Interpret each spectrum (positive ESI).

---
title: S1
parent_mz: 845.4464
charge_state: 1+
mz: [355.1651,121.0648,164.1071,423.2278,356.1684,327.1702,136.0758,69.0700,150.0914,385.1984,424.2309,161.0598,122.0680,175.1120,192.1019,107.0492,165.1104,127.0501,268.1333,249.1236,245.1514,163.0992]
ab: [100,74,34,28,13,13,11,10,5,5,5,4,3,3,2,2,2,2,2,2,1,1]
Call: By mass alone: 164.1071 C10H14NO+, 150.0914 C9H12NO+, 136.0758 C8H10NO+, 121.0648 C8H9O+, 69.0700 C5H9+. Retention 323 s.

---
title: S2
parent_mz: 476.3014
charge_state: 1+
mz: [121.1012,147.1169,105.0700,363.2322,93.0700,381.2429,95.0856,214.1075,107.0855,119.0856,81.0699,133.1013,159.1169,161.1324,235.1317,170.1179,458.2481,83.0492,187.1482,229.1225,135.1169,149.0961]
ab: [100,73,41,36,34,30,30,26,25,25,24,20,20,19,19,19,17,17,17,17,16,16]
annotation: [null,"C11H15+","C8H9+","C25H31O2+","C7H9+","C25H33O3+","C7H11+","C10H16NO4+","C8H11+","C9H11+","C6H9+","C10H13+","C12H15+","C12H17+",null,"C9H16NO2+",null,"C5H7O+","C14H19+","C15H17O2+","C10H15+","C10H13O+"]
Call: Best ion formula, uncertain: C27H42NO6+. Confidence 0.81. Retention 327 s.

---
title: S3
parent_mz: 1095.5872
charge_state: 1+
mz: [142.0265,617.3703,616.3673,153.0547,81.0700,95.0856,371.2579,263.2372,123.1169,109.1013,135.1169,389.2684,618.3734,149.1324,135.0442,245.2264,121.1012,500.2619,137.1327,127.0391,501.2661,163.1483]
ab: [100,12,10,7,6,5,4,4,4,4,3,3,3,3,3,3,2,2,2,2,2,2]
annotation: ["C2H9NO4P+",null,null,"C8H9O3+","C6H9+","C7H11+",null,"C18H31O+","C9H15+","C8H13+",null,null,null,null,null,null,null,null,null,null,null,null]
Call: Best ion formula, uncertain: C52H93N2O18P2+. This ion alone may not settle the call. Confidence 0.70. Retention 328 s.

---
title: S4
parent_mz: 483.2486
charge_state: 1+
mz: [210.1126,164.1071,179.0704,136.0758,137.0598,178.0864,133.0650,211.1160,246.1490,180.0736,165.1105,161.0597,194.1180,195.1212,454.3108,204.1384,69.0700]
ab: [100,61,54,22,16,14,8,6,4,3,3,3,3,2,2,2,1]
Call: Formula candidates: C27H35N2O6+ (score 0.73, explains 87%). Assuming C27H35N2O6+: main product ions: 246.1490 C15H20NO2+, 210.1126 C11H16NO3+, 179.0704 C10H11O3+, 178.0864 C10H12NO2+, 164.1071 C10H14NO+, 137.0598 C8H9O2+, 136.0758 C8H10NO+, 133.0650 C9H9O+. Retention 329 s.

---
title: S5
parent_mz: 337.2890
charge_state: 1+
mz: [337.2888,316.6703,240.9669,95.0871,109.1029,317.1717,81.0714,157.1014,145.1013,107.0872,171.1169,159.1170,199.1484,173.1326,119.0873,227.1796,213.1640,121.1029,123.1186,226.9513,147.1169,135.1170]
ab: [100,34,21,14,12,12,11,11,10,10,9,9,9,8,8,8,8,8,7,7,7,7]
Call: Best ion formula, uncertain: C25H37+. A better scan would help confirm this. Retention 330 s.

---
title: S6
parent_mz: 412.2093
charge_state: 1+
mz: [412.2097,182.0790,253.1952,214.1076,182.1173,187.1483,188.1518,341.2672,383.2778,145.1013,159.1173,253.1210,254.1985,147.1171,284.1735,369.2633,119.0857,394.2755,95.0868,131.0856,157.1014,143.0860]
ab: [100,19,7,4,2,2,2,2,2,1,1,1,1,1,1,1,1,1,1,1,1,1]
annotation: ["C22H31NNaO5+ (precursor)","C7H13NNaO3+","C19H25+","C10H16NO4+","C10H16NO2+","C14H19+",null,null,null,"C11H13+","C12H15+","C15H18NaO2+",null,"C11H15+",null,null,"C9H11+",null,null,"C10H11+","C12H13+","C11H11+"]
Call: C22H31NNaO5+; most likely C22H31NO5 as [M+Na]+. No structure assigned. A better scan would help confirm this. Confidence 0.88. Retention 332 s.

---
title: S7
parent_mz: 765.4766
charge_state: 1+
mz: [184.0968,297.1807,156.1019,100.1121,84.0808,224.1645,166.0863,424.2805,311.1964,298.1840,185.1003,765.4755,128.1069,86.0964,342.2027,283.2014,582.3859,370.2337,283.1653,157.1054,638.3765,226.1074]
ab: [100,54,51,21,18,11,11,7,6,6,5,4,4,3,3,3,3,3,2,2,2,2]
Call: By mass alone: 156.1019 C8H14NO2+, 100.1121 C6H14N+, 84.0808 C5H10N+. Often a marker: 84.0808 (lysine or pipecolate immonium); isomers are possible. Retention 335 s.

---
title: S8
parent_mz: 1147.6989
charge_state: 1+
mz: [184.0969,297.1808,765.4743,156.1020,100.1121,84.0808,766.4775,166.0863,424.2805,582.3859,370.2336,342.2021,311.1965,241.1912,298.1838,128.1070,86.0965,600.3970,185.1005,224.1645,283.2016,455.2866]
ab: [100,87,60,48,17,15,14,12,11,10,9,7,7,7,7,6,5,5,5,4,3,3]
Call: By mass alone: 156.1020 C8H14NO2+, 128.1070 C7H14NO+, 100.1121 C6H14N+, 84.0808 C5H10N+. Often a marker: 84.0808 (lysine or pipecolate immonium); isomers are possible. Retention 337 s.

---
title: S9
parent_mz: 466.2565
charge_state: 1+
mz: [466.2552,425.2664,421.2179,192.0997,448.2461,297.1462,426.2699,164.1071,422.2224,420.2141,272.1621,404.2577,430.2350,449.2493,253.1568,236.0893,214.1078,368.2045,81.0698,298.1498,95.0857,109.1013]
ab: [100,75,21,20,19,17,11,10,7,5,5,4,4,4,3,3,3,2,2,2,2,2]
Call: Precursor loses H2O to 448.2461. By mass alone: 164.1071 C10H14NO+. Retention 337 s.

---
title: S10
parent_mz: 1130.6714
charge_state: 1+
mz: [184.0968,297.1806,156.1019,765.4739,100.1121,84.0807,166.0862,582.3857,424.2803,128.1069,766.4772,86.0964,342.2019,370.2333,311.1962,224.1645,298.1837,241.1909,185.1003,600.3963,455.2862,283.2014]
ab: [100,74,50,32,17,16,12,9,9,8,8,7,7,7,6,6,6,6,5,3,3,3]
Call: By mass alone: 156.1019 C8H14NO2+, 128.1069 C7H14NO+, 100.1121 C6H14N+, 86.0964 C5H12N+, 84.0807 C5H10N+. Often a marker: 84.0807 (lysine or pipecolate immonium); isomers are possible. Retention 340 s.

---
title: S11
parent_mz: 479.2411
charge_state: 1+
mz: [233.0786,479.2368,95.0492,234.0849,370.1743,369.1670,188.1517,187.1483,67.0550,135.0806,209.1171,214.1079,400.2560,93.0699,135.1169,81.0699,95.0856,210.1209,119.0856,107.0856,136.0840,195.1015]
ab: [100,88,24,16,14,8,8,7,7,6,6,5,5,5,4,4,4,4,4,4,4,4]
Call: By mass alone: 135.0806 C9H11O+, 95.0492 C6H7O+. Retention 340 s.

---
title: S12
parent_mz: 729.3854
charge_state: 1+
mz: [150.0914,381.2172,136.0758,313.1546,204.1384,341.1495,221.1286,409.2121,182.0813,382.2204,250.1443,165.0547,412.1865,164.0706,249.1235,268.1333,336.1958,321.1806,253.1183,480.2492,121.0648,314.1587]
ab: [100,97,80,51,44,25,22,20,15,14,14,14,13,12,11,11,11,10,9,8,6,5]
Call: By mass alone: 150.0914 C9H12NO+, 136.0758 C8H10NO+, 121.0648 C8H9O+. Often a marker: 136.0758 (tyrosine immonium); isomers are possible. Retention 340 s.

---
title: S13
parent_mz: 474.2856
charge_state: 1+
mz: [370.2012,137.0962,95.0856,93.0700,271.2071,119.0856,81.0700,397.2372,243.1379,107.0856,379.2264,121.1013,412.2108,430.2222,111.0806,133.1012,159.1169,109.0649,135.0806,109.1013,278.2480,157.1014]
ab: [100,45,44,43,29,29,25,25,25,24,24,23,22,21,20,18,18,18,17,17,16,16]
annotation: ["C22H28NO4+","C9H13O+","C7H11+","C7H9+",null,"C9H11+","C6H9+","C25H33O4+","C16H19O2+","C8H11+","C25H31O3+",null,"C24H30NO5+","C24H32NO6+","C7H11O+","C10H13+","C12H15+","C7H9O+","C9H11O+","C8H13+","C18H32NO+","C12H13+"]
Call: Best ion formula, uncertain: C27H40NO6+. This ion alone may not settle the call. Confidence 0.85. Retention 341 s.

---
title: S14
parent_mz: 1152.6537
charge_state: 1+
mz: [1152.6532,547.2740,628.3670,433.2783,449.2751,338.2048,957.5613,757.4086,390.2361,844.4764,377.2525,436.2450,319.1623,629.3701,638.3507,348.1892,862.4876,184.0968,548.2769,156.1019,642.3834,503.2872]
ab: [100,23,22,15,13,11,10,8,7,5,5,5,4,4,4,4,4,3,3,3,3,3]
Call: By mass alone: 156.1019 C8H14NO2+. Retention 341 s.

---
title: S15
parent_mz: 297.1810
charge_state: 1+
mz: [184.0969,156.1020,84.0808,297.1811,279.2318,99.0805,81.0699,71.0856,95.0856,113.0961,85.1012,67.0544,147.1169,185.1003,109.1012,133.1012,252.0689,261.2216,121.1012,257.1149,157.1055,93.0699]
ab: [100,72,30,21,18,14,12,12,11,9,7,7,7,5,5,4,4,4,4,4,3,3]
annotation: ["C9H14NO3+","C8H14NO2+","C5H10N+","C15H25N2O4+ (precursor)",null,"C6H11O+","C6H9+","C5H11+","C7H11+","C7H13O+","C6H13+","C5H7+","C11H15+",null,"C8H13+","C10H13+",null,null,null,null,null,null]
Call: Best ion formula, uncertain: C15H25N2O4+. This spectrum alone may not be enough to confirm it. Confidence 0.60. Retention 344 s.

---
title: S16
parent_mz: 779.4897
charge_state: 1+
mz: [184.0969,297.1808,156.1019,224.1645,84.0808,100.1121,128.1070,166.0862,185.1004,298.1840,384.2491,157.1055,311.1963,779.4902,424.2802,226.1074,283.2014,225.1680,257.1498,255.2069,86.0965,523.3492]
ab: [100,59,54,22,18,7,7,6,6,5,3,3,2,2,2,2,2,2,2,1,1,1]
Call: By mass alone: 156.1019 C8H14NO2+, 128.1070 C7H14NO+, 100.1121 C6H14N+, 84.0808 C5H10N+. Often a marker: 84.0808 (lysine or pipecolate immonium); isomers are possible. Retention 345 s.

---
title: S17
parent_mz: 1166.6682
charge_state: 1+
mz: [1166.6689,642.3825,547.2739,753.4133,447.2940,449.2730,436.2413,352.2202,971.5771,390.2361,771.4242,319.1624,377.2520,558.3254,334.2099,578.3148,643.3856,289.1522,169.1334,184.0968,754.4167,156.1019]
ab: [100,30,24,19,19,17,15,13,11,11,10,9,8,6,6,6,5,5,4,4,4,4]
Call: By mass alone: 169.1334 C9H17N2O+, 156.1019 C8H14NO2+. Retention 347 s.

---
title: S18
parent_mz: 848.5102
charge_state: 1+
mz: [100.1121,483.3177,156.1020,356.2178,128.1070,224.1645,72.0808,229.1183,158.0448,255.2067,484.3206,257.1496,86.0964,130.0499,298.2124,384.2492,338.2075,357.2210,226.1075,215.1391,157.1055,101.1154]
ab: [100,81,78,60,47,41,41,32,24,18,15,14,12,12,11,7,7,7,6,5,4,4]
annotation: ["C6H14N+","C23H47O10+","C8H14NO2+","C17H30N3O5+","C7H14NO+","C13H22NO2+","C4H10N+","C10H17N2O4+","C6H8NO4+","C14H27N2O2+",null,"C12H21N2O4+","C5H12N+","C5H8NO3+","C15H28N3O3+","C19H34N3O5+","C17H28N3O4+",null,"C11H16NO4+","C10H19N2O3+",null,null]
Call: Best ion formula, uncertain: C48H70N3O10+. This ion alone may not settle the call. Confidence 0.68. Retention 348 s.

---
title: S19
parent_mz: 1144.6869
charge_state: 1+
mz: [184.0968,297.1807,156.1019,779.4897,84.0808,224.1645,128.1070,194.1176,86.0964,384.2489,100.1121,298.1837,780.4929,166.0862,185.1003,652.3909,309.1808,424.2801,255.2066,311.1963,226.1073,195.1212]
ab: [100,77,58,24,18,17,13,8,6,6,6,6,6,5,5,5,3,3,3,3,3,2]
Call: By mass alone: 156.1019 C8H14NO2+, 128.1070 C7H14NO+, 100.1121 C6H14N+, 86.0964 C5H12N+, 84.0808 C5H10N+. Often a marker: 84.0808 (lysine or pipecolate immonium); isomers are possible. Retention 354 s.

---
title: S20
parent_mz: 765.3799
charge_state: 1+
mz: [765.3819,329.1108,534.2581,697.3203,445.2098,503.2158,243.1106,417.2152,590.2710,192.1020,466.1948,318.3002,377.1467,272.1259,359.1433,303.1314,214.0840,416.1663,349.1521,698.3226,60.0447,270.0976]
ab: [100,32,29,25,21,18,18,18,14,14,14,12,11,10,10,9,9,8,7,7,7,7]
annotation: ["C42H54N4NaO8+ (precursor)",null,null,"C37H46N4NaO8+",null,null,"C12H16N2NaO2+",null,null,"C11H14NO2+","C23H29N3NaO6+","C18H40NO3+",null,"C14H19NNaO3+",null,"C14H20N2NaO4+","C11H13NNaO2+","C29H22NO2+",null,null,"C2H6NO+","C12H16NO6+"]
Call: Best ion formula, uncertain: C42H54N4NaO8+. This ion alone may not settle the call. Confidence 0.69. Retention 357 s.

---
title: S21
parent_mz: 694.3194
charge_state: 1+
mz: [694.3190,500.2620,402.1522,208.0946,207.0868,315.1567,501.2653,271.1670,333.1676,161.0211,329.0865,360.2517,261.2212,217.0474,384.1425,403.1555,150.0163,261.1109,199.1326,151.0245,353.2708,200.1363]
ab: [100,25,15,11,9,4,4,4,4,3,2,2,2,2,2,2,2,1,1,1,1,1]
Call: Formula candidates: C36H49NNaO11+ (score 0.22, explains 100%). Retention 358 s.

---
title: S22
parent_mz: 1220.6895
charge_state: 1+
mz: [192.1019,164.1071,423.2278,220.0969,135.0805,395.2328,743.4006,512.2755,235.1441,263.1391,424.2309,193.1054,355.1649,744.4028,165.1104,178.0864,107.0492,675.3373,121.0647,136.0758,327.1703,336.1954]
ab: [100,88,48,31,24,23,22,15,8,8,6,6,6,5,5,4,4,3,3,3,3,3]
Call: By mass alone: 164.1071 C10H14NO+, 135.0805 C9H11O+. Retention 358 s.

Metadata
Organism or sample type: Alternaria
Mass spectrometer: Q Exactive
Study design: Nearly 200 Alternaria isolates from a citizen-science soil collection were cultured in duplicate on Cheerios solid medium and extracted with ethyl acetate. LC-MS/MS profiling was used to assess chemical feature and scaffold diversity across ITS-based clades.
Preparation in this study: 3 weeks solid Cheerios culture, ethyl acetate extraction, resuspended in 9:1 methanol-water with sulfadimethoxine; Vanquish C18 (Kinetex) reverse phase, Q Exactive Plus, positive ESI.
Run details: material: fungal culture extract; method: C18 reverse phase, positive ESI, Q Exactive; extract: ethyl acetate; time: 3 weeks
Data set: Chemical and Genetic Fungal Diversity
Keywords: LCMS, ALTERNARIA
